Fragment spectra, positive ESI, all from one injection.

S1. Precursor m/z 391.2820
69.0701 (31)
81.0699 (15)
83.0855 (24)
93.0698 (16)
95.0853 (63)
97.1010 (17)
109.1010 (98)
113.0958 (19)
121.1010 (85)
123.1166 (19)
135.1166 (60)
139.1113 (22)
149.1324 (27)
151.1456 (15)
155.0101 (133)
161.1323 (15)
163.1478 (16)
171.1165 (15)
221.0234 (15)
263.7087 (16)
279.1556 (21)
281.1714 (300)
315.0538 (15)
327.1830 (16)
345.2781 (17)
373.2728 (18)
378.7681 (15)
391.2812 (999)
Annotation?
Likely formula C22H40O4 ([M+Na]+, ion C22H40NaO4+). Estimated probability 0.79. Elutes at 556 s.
Peaks: 391.2812 C22H40NaO4+ (precursor); 373.2728 C22H38NaO3+ (loss of H2O); 345.2781 C21H38NaO2+ (loss of CH2O2); 281.1714 C14H26NaO4+; 279.1556 C14H24NaO4+; 171.1165 C13H15+; 163.1478 C12H19+; 161.1323 C12H17+; 149.1324 C11H17+; 139.1113 C9H15O+; 135.1166 C10H15+; 123.1166 C9H15+; 121.1010 C9H13+; 113.0958 C7H13O+; 109.1010 C8H13+; 97.1010 C7H13+; 95.0853 C7H11+; 93.0698 C7H9+; 83.0855 C6H11+; 81.0699 C6H9+; 69.0701 C5H9+

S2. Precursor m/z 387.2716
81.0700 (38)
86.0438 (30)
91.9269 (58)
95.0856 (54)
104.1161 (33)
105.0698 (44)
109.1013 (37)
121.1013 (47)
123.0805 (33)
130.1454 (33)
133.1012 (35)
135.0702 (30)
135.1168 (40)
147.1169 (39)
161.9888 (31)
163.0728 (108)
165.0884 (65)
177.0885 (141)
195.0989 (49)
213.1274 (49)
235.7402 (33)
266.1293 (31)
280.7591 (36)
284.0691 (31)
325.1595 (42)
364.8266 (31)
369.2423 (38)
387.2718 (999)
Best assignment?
Low-mass fragments fit 147.1169 C11H15+, 135.1168 C10H15+, 133.1012 C10H13+, 123.0805 C8H11O+, 121.1013 C9H13+, 109.1013 C8H13+, 105.0698 C8H9+, 95.0856 C7H11+, 81.0700 C6H9+. Elutes at 522 s.

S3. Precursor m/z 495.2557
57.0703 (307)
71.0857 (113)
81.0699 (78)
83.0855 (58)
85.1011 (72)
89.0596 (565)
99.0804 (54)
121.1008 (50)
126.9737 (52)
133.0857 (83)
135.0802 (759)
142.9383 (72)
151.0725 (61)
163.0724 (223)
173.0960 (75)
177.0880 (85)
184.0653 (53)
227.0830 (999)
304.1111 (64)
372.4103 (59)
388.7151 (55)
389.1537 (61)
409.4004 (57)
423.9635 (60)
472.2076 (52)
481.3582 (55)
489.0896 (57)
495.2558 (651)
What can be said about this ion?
Low-mass fragments fit 89.0596 C4H9O2+, 85.1011 C6H13+, 83.0855 C6H11+, 81.0699 C6H9+, 71.0857 C5H11+, 57.0703 C4H9+. Candidate ion formulas, none certain: C24H40NaO9+, score 0.24. Elutes at 561 s.

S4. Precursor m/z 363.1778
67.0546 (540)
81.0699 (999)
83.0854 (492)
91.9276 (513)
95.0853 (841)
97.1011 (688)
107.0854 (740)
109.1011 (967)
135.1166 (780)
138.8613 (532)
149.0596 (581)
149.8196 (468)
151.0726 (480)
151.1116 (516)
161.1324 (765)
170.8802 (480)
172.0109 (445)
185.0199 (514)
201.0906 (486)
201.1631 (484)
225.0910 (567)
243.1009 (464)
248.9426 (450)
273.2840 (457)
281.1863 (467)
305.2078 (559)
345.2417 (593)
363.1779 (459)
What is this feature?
Tentative composition C18H28NaO6+. Estimated probability 0.59. Elutes at 535 s.
Peaks: 363.1779 C18H28NaO6+ (precursor); 243.1009 C15H15O3+; 225.0910 C15H13O2+; 201.1631 C15H21+; 161.1324 C12H17+; 151.1116 C10H15O+; 151.0726 C7H12NaO2+; 149.0596 C9H9O2+; 135.1166 C10H15+; 109.1011 C8H13+; 107.0854 C8H11+; 97.1011 C7H13+; 95.0853 C7H11+; 83.0854 C6H11+; 81.0699 C6H9+; 67.0546 C5H7+

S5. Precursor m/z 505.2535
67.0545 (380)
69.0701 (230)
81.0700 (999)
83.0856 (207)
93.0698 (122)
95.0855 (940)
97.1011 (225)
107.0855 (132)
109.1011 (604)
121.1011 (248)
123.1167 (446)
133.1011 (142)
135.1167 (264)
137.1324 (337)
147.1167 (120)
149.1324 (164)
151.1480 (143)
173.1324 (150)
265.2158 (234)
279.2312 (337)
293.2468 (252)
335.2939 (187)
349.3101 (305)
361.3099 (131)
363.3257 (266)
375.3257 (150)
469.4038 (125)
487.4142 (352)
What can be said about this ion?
Low-mass fragments fit 173.1324 C13H17+, 151.1480 C11H19+, 149.1324 C11H17+, 147.1167 C11H15+, 137.1324 C10H17+, 135.1167 C10H15+, 133.1011 C10H13+, 123.1167 C9H15+, 121.1011 C9H13+, 109.1011 C8H13+, 107.0855 C8H11+, 97.1011 C7H13+, 95.0855 C7H11+, 93.0698 C7H9+, 83.0856 C6H11+, 81.0700 C6H9+, 69.0701 C5H9+, 67.0545 C5H7+. Candidate ion formulas, none certain: C24H42O9P+, score 0.08. Elutes at 529 s.

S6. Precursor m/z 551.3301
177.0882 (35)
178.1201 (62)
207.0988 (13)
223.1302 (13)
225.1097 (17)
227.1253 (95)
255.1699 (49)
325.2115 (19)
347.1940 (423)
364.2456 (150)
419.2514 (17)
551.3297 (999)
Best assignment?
Candidate ion formulas, none certain: C27H48N2NaO8+, score 0.22. Elutes at 551 s.

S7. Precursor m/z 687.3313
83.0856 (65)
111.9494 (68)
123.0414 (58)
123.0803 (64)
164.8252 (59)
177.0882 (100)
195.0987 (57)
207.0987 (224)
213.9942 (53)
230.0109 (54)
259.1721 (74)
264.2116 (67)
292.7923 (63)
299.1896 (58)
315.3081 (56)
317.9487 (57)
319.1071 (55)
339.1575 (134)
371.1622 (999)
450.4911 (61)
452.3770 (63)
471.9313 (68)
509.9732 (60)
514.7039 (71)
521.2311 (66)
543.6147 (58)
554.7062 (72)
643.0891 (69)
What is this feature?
Low-mass fragments fit 83.0856 C6H11+. Elutes at 562 s.

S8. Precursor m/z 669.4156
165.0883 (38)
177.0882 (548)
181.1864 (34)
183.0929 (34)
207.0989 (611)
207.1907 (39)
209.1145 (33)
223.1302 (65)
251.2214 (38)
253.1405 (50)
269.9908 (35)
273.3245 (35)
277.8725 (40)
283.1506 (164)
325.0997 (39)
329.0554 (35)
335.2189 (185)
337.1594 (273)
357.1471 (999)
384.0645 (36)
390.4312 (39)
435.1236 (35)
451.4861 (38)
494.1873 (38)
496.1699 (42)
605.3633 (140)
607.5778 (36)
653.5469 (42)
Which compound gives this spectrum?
Candidate ion formulas, none certain: C34H62NaO11+, score 0.12. Elutes at 533 s.

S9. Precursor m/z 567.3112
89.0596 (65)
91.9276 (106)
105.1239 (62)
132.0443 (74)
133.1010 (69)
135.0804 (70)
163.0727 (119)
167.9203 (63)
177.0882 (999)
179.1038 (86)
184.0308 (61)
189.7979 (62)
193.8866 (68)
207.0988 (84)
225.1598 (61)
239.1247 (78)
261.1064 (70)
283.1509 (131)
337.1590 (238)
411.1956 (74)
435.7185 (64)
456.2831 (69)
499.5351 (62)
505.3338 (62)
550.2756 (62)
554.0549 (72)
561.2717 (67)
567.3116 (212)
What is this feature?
Low-mass fragments fit 133.1010 C10H13+, 89.0596 C4H9O2+. Elutes at 500 s.

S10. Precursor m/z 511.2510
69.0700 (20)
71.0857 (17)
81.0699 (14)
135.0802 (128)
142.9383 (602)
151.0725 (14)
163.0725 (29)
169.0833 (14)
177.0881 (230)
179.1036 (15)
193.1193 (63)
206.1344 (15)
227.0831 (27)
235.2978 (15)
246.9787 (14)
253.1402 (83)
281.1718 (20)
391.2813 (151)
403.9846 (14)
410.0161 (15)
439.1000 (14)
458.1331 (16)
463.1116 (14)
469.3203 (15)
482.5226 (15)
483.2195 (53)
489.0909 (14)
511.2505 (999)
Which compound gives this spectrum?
Tentative composition C24H40NaO10+. Estimated probability 0.51. Elutes at 558 s.
Peaks: 511.2505 C24H40NaO10+ (precursor); 483.2195 C22H36NaO10+ (loss of C2H4); 253.1402 C12H22NaO4+; 193.1193 C10H18NaO2+; 163.0725 C8H12NaO2+; 135.0802 C9H11O+

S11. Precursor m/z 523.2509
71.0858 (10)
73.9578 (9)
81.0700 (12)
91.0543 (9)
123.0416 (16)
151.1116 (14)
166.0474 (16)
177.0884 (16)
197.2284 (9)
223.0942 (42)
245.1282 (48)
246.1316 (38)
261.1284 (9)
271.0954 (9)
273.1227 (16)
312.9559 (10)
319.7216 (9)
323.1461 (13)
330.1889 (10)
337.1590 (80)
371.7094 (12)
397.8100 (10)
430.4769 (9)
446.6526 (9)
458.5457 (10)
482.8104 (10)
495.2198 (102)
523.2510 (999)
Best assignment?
Precursor loses C2H4 to 495.2198. Low-mass fragments fit 91.0543 C7H7+, 81.0700 C6H9+, 71.0858 C5H11+. Elutes at 569 s.

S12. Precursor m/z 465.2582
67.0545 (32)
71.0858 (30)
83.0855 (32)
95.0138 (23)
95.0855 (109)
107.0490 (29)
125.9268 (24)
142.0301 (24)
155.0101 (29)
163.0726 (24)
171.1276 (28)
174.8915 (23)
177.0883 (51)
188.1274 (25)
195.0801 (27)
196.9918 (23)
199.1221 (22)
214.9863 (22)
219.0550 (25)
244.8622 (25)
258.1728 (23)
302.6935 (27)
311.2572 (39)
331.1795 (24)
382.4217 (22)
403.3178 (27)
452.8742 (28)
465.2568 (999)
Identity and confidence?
Low-mass fragments fit 95.0855 C7H11+, 83.0855 C6H11+, 71.0858 C5H11+, 67.0545 C5H7+. Elutes at 527 s.

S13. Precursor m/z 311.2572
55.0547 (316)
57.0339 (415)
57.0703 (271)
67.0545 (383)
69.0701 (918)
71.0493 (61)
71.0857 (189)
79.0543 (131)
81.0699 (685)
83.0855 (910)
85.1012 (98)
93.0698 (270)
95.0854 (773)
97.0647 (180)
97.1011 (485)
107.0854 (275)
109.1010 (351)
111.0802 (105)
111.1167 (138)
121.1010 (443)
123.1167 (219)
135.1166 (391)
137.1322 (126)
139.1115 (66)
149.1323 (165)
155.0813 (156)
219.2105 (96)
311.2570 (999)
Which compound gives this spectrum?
A weak lead: MG 16:1, C19H36O4, [M+H-H2O]+. Estimated probability 0.53. Elutes at 516 s.
Peaks: 311.2570 C19H35O3+ (precursor); 219.2105 C16H27+ (loss of C3H8O3); 149.1323 C11H17+; 139.1115 C9H15O+; 137.1322 C10H17+; 135.1166 C10H15+; 123.1167 C9H15+; 121.1010 C9H13+; 111.1167 C8H15+; 111.0802 C7H11O+; 109.1010 C8H13+; 107.0854 C8H11+; 97.1011 C7H13+; 97.0647 C6H9O+; 95.0854 C7H11+; 93.0698 C7H9+; 85.1012 C6H13+; 83.0855 C6H11+; 81.0699 C6H9+; 79.0543 C6H7+; 71.0857 C5H11+; 71.0493 C4H7O+; 69.0701 C5H9+; 67.0545 C5H7+; 57.0703 C4H9+; 57.0339 C3H5O+; 55.0547 C4H7+

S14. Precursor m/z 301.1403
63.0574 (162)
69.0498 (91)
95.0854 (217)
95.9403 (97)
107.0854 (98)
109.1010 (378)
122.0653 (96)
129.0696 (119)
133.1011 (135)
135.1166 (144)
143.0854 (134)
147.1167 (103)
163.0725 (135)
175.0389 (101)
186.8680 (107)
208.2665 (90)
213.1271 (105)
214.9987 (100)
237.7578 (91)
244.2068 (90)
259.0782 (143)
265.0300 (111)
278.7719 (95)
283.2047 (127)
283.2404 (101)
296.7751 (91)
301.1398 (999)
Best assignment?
Tentative composition C16H22NaO4+. Estimated probability 0.65. Elutes at 578 s.
Peaks: 301.1398 C16H22NaO4+ (precursor); 213.1271 C15H17O+ (loss of CH5NaO3); 175.0389 C10H7O3+; 163.0725 C8H12NaO2+; 147.1167 C11H15+; 143.0854 C11H11+; 135.1166 C10H15+; 133.1011 C10H13+; 129.0696 C10H9+; 109.1010 C8H13+; 107.0854 C8H11+; 95.0854 C7H11+

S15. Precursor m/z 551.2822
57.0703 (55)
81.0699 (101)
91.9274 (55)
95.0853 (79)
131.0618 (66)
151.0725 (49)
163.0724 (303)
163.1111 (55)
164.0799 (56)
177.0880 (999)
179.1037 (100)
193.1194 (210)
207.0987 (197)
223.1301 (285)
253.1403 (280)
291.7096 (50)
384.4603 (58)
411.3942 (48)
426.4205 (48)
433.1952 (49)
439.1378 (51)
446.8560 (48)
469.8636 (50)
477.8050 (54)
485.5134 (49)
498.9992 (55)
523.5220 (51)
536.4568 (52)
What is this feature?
Low-mass fragments fit 95.0853 C7H11+, 81.0699 C6H9+, 57.0703 C4H9+. Candidate ion formulas, none certain: C27H44NaO10+, score 0.16. Elutes at 543 s.

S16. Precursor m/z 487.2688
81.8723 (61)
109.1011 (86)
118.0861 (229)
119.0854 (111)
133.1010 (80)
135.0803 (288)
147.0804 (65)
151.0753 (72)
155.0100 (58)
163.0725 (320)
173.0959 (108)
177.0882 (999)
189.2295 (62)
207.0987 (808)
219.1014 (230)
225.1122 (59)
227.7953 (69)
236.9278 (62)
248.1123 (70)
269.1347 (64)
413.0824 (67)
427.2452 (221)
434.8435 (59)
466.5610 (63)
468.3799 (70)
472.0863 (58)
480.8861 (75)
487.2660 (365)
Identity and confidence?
Low-mass fragments fit 133.1010 C10H13+, 119.0854 C9H11+, 118.0861 C5H12NO2+, 109.1011 C8H13+. Elutes at 537 s.

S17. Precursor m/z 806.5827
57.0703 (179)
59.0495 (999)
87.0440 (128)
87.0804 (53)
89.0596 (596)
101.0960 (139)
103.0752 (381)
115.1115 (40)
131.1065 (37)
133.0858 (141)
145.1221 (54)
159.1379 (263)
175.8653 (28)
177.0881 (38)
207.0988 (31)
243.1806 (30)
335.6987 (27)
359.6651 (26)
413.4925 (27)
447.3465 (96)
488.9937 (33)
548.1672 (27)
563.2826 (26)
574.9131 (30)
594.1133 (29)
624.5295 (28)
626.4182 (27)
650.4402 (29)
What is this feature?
Likely formula C39H80O15 ([M+NH4]+, ion C39H84NO15+). Class: Organooxygen compounds. Estimated probability 0.75. Elutes at 516 s.
Peaks: 159.1379 C9H19O2+; 145.1221 C8H17O2+; 133.0858 C6H13O3+; 115.1115 C7H15O+; 103.0752 C5H11O2+; 101.0960 C6H13O+; 89.0596 C4H9O2+; 87.0804 C5H11O+; 87.0440 C4H7O2+; 59.0495 C3H7O+; 57.0703 C4H9+

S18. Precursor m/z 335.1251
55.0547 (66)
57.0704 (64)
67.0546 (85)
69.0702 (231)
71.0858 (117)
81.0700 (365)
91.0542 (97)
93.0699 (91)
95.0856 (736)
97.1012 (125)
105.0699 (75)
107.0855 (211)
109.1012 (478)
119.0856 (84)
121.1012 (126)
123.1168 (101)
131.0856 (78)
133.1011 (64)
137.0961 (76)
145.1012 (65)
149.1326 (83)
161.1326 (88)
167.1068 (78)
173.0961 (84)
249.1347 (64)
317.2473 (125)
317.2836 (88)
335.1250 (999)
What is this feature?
Candidate ion formulas, none certain: C14H24O7P+, score 0.62; C19H20NaO4+, score 0.20. If right, neutral C14H23O7P, [M+H]+. Assuming C14H24O7P+: fragment formulas: 173.0961 C12H13O+, 167.1068 C10H15O2+, 161.1326 C12H17+, 149.1326 C11H17+, 145.1012 C11H13+, 137.0961 C9H13O+, 133.1011 C10H13+, 131.0856 C10H11+, 123.1168 C9H15+, 121.1012 C9H13+, 119.0856 C9H11+, 109.1012 C8H13+, 107.0855 C8H11+, 105.0699 C8H9+, 97.1012 C7H13+, 95.0856 C7H11+, 93.0699 C7H9+, 91.0542 C7H7+, 81.0700 C6H9+, 71.0858 C5H11+, 69.0702 C5H9+, 67.0546 C5H7+, 57.0704 C4H9+, 55.0547 C4H7+. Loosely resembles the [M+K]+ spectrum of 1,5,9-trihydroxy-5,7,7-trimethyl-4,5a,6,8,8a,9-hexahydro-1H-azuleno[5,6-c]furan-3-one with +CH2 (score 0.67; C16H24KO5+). Elutes at 575 s.

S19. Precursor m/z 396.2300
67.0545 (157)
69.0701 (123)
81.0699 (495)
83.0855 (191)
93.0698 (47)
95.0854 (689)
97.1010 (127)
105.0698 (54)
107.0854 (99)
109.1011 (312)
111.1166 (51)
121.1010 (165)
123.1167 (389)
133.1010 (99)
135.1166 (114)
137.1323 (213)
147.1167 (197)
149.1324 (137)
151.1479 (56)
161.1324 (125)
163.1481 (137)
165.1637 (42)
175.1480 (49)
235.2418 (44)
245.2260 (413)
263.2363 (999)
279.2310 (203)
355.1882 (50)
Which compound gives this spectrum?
Candidate ion formulas, none certain: C21H35NO4P+, score 0.65. Assuming C21H35NO4P+: main product ions: 263.2363 C18H31O+, 245.2260 C18H29+, 235.2418 C17H31+, 175.1480 C13H19+, 165.1637 C12H21+, 163.1481 C12H19+, 161.1324 C12H17+, 151.1479 C11H19+, 149.1324 C11H17+, 147.1167 C11H15+, 137.1323 C10H17+, 135.1166 C10H15+, 133.1010 C10H13+, 123.1167 C9H15+, 121.1010 C9H13+, 111.1166 C8H15+, 109.1011 C8H13+, 107.0854 C8H11+, 105.0698 C8H9+, 97.1010 C7H13+, 95.0854 C7H11+, 93.0698 C7H9+, 83.0855 C6H11+, 81.0699 C6H9+, 69.0701 C5H9+, 67.0545 C5H7+. Elutes at 563 s.

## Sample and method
Organism or sample type: Methylobacter tundripaludum
Acquired on: Q-Exactive
Preparation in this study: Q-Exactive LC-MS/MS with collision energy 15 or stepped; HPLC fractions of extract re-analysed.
Sample metadata: genotype: wild type; treatment: 15N-labelled nitrogen source
Dataset: Methylobacter Natural Product Discovery
Keywords: Natural Products, Mass spectrometry, MS/MS, Discovery
Accession: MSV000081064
